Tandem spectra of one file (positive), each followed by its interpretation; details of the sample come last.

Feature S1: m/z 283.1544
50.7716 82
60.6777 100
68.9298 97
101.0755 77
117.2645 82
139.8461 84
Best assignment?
Ion formula C15H23O5+; adduct and structure open. May be an in-source fragment. Some main peaks are unassigned, so the spectrum may be mixed. The spectrum may be mixed. Eluted at 469 s. Collision energy 30.

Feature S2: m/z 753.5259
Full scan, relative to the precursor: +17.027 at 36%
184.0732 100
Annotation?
Probably PC 34:5, C42H74NO8P, as [M+H]+. The selected precursor is its M+1 isotope peak. Confidence 0.75. Eluted at 469 s. Collision energy 30.

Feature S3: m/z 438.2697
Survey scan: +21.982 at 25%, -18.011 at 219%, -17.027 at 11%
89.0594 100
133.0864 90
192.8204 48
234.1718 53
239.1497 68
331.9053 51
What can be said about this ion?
Best ion formula, uncertain: C20H40NO9+. This spectrum alone may not be enough to confirm it. Eluted at 469 s. Collision energy 30.

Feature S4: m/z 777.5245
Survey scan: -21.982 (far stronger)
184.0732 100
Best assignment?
Best ion formula, uncertain: C42H76NNaO8P+. The selected precursor is its M+1 isotope peak. Confidence 0.66. Eluted at 469 s. Collision energy 30.

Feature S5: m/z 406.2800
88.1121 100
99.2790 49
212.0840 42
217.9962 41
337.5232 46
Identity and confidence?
Best ion formula, uncertain: C20H40NO7+. Another ion of the same compound would help confirm this. The spectrum may be mixed. Eluted at 469 s. Collision energy 30.

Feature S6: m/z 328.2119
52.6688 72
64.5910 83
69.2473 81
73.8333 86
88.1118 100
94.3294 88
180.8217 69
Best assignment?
Best ion formula, uncertain: C17H30NO5+. This scan alone may not settle the call. Some main peaks are unassigned, so the spectrum may be mixed. The spectrum may be mixed. Eluted at 469 s. Collision energy 30.

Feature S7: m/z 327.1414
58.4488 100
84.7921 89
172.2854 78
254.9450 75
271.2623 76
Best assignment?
Best ion formula, uncertain: C14H24NaO7+. Another ion of the same compound would help confirm this. Some main peaks are unassigned, so the spectrum may be mixed. The spectrum may be mixed. Eluted at 469 s. Collision energy 30.

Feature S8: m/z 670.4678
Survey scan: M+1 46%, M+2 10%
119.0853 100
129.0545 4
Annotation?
Best ion formula, uncertain: C40H64NO7+. Confidence 0.77. Eluted at 470 s. Collision energy 30.

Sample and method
Species: Caenorhabditis elegans
Instrument: Thermo Orbitrap ID-X Tribrid
Time: day 1 adult
Material: whole worms (day 1 adults)
Method: positive mode lipidomics, C18
Genotype: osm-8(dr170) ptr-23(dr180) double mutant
Medium: NGM plates with OP50, 51 mM NaCl
This injection: sample source: C.Elegans tissue
Data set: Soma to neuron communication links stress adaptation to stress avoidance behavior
